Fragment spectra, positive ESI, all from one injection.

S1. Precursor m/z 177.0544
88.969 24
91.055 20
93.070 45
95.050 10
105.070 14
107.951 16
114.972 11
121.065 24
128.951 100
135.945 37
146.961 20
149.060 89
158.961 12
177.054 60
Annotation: Tentative composition C10H9O3+. Retention 48 s.

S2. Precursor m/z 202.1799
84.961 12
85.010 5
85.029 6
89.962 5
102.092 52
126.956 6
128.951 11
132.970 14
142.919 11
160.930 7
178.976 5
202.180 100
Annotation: Likely formula C11H23NO2 ([M+H]+, ion C11H24NO2+). Retention 49 s.

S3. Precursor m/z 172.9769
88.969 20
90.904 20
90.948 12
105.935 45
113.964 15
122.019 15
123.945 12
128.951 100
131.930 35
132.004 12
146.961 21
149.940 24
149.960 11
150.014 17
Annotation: Likely inorganic or metal-containing ion. Retention 51 s.

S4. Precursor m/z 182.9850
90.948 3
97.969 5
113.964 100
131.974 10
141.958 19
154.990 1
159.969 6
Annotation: Likely inorganic or metal-containing ion. Retention 61 s.

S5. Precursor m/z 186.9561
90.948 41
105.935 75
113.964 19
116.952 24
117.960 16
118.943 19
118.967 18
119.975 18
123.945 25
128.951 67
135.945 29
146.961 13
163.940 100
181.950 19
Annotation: Likely inorganic or metal-containing ion. Retention 62 s.

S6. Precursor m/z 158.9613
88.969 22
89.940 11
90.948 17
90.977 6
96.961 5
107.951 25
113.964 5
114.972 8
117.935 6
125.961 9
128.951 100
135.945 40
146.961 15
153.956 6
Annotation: Likely inorganic or metal-containing ion. Retention 65 s.

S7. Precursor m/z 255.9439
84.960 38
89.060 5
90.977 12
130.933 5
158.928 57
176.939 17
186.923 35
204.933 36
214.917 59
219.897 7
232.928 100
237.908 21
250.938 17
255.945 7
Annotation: Likely inorganic or metal-containing ion. Retention 69 s.

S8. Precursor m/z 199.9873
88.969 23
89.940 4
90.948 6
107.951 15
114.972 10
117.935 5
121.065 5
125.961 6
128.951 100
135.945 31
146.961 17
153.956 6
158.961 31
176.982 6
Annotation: Likely inorganic or metal-containing ion. Retention 72 s.

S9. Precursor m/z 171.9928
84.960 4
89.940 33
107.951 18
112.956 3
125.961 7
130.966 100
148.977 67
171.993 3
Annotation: Likely inorganic or metal-containing ion. Retention 78 s.

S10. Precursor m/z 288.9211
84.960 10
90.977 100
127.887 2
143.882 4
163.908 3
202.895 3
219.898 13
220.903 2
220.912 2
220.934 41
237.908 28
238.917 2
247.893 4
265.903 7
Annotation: Likely inorganic or metal-containing ion. Retention 79 s.

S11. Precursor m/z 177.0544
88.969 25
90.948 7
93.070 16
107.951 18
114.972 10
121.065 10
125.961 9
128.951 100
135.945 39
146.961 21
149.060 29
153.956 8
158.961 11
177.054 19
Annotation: Tentative composition C10H9O3+. Some main peaks are unassigned, so the spectrum may be mixed. Retention 79 s.

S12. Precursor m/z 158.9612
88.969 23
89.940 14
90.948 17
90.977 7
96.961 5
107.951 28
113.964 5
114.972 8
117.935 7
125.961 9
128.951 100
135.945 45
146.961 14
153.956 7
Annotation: Likely inorganic or metal-containing ion. Retention 91 s.

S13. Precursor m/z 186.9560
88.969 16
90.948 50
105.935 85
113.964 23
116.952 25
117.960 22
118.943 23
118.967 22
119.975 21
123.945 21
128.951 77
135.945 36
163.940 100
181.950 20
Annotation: Likely inorganic or metal-containing ion. Retention 98 s.

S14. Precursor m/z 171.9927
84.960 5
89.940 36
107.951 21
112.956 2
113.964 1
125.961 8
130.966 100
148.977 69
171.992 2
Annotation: Likely inorganic or metal-containing ion. Retention 99 s.

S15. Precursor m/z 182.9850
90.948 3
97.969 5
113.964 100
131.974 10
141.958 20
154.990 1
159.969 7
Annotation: Likely inorganic or metal-containing ion. Retention 99 s.

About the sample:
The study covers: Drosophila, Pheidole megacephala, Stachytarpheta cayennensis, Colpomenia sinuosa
Mass spectrometer: Q Exactive
Method: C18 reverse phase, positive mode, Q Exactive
Extract: methanol-water (4:1)
Material: insect
Latitude and longitude as deposited: 21.64 N, 158.07 W
Title: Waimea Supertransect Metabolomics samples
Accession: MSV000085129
